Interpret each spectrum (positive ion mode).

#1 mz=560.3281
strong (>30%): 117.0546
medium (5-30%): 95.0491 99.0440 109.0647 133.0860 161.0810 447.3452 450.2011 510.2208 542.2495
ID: Ion formula probably C24H50NO13+. Estimated probability 0.56. Retention time: 359 s.
Annotated peaks: 161.0810: C7H13O4+; 133.0860: C6H13O3+; 117.0546: C5H9O3+; 109.0647: C7H9O+; 99.0440: C5H7O2+; 95.0491: C6H7O+

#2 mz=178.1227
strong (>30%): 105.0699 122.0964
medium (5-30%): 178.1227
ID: C11H16NO+; most likely C11H15NO as [M+H]+. No structure assigned. Estimated probability 0.84. Retention time: 363 s.
Structure candidates for C11H15NO [M+H]+, most likely first: N-Phenethylpropionamide, CCC(=O)NCCc1ccccc1 (31%); other (69%)
Annotated peaks: 178.1227: C11H16NO+ precursor; 122.0964: C8H12N+ (C3H4O lost); 105.0699: C8H9+ (C3H7NO lost)

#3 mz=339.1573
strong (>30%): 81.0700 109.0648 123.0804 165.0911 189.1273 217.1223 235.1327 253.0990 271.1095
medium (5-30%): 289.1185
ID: Ion formula probably C19H24NaO4+. This ion alone may not settle the call. Estimated probability 0.61. Retention time: 363 s.
Annotated peaks: 235.1327: C14H19O3+; 217.1223: C14H17O2+; 189.1273: C13H17O+; 165.0911: C10H13O2+; 123.0804: C8H11O+; 109.0648: C7H9O+; 81.0700: C6H9+

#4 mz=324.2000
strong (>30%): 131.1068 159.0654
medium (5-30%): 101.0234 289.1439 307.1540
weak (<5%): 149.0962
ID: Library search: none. No confident formula. By mass alone: 131.1068 C7H15O2+, 101.0234 C4H5O3+. Retention time: 369 s.

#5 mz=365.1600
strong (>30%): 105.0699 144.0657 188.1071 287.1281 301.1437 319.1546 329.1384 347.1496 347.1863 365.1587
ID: C19H25O7+; most likely C19H24O7 as [M+H]+. No structure assigned. Estimated probability 0.85. Retention time: 370 s.
Annotated peaks: 365.1587: C19H25O7+ precursor; 347.1496: C19H23O6+ (H2O lost); 329.1384: C19H21O5+ (2 H2O lost); 319.1546: C18H23O5+ (CH2O2 lost); 301.1437: C18H21O4+ (CH2O2 + H2O lost); 287.1281: C17H19O4+ (C2H6O3 lost); 105.0699: C8H9+

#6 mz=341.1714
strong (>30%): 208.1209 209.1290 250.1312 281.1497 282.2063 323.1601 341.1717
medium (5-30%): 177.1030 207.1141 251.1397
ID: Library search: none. Ranked ion formulas (unconfirmed): C16H25N2O6+, score 0.29. Precursor loses H2O to 323.1601, C2H4O2 to 281.1497, C5H8O4 to 209.1290. Retention time: 383 s.

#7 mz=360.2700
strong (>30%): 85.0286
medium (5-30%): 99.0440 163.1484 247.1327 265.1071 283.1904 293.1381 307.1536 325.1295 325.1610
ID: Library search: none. No confident formula. By mass alone: 163.1484 C12H19+, 99.0440 C5H7O2+, 85.0286 C4H5O2+. Retention time: 383 s.

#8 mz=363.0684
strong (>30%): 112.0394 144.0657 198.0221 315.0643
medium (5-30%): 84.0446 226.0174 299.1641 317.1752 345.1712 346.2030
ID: C13H19N2O6S2+; most likely C13H18N2O6S2 as [M+H]+. No structure assigned. Estimated probability 0.81. Retention time: 392 s.
Annotated peaks: 315.0643: C12H15N2O6S+ (CH4S lost); 226.0174: C9H8NO4S+; 198.0221: C8H8NO3S+; 144.0657: C6H10NO3+; 112.0394: C5H6NO2+; 84.0446: C4H6NO+

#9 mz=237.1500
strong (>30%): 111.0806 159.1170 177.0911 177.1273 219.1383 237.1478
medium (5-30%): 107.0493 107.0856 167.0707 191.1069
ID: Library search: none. No confident formula. Precursor loses H2O to 219.1383. By mass alone: 167.0707 C9H11O3+, 159.1170 C12H15+, 111.0806 C7H11O+, 107.0856 C8H11+, 107.0493 C7H7O+. Retention time: 393 s.

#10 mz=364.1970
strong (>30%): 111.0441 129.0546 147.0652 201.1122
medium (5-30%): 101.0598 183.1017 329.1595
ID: [M+NH4]+ of C16H26O8; best candidate, uncertain: 6-[4-(5-carboxypentanoyloxy)butoxy]-6-oxohexanoic acid, O=C(O)CCCCC(=O)OCCCCOC(=O)CCCCC(=O)O. Estimated probability 0.63. Retention time: 393 s.
Structure candidates for C16H26O8 [M+NH4]+, most likely first: 6-[4-(5-carboxypentanoyloxy)butoxy]-6-oxohexanoic acid, O=C(O)CCCCC(=O)OCCCCOC(=O)CCCCC(=O)O (63%); 6-[3-(5-carboxypentanoyloxy)butoxy]-6-oxohexanoic acid, CC(CCOC(=O)CCCCC(=O)O)OC(=O)CCCCC(=O)O (15%); other (22%)
Annotated peaks: 329.1595: C16H25O7+ (H2O + NH3 lost); 201.1122: C10H17O4+; 183.1017: C10H15O3+; 147.0652: C6H11O4+; 129.0546: C6H9O3+; 111.0441: C6H7O2+; 101.0598: C5H9O2+

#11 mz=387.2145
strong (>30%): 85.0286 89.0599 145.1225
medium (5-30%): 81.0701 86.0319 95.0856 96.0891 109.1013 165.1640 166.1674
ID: [M+H]+ of C16H35O8P; best candidate, uncertain: bis[2-(2-butoxyethoxy)ethyl] hydrogen phosphate, CCCCOCCOCCOP(=O)(O)OCCOCCOCCCC. This scan alone may not settle the call. Estimated probability 0.65. Retention time: 403 s.
Structure candidates for C16H35O8P [M+H]+, most likely first: bis[2-(2-butoxyethoxy)ethyl] hydrogen phosphate, CCCCOCCOCCOP(=O)(O)OCCOCCOCCCC (65%); other (35%)
Annotated peaks: 165.1640: C12H21+; 145.1225: C8H17O2+; 109.1013: C8H13+; 95.0856: C7H11+; 89.0599: C4H9O2+; 85.0286: C4H5O2+; 81.0701: C6H9+

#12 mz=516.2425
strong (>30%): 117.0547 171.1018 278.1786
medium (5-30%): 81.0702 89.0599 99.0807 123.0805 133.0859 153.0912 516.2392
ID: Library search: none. Ranked ion formulas (unconfirmed): C28H38NO6S+, score 0.11. By mass alone: 171.1018 C9H15O3+, 153.0912 C9H13O2+, 133.0859 C6H13O3+, 123.0805 C8H11O+, 117.0547 C5H9O3+, 99.0807 C6H11O+, 89.0599 C4H9O2+, 81.0702 C6H9+. Retention time: 404 s.

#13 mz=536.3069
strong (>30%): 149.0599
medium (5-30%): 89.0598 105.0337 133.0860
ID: [M+NH4]+ of C25H42O11; best candidate, uncertain: O=C(OCCOCCOCCOCCOCCOCCOCCOCCOCCO)c1ccccc1. Estimated probability 0.65. Retention time: 420 s.
Structure candidates for C25H42O11 [M+NH4]+, most likely first: O=C(OCCOCCOCCOCCOCCOCCOCCOCCOCCO)c1ccccc1 (65%); other (35%)
Annotated peaks: 149.0599: C9H9O2+; 133.0860: C6H13O3+; 105.0337: C7H5O+; 89.0598: C4H9O2+

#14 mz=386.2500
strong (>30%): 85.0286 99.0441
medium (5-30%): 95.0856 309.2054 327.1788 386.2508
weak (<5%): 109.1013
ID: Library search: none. No confident formula. By mass alone: 99.0441 C5H7O2+, 95.0856 C7H11+, 85.0286 C4H5O2+. Retention time: 421 s.

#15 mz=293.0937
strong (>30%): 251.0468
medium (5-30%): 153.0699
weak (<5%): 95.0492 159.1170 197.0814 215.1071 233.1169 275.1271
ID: Reads as calcium adduct ion (CaC13H19NO4+). Estimated probability 0.55. Retention time: 422 s.

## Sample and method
Source given for the study: environmental samples
Mass spectrometer: Q Exactive
This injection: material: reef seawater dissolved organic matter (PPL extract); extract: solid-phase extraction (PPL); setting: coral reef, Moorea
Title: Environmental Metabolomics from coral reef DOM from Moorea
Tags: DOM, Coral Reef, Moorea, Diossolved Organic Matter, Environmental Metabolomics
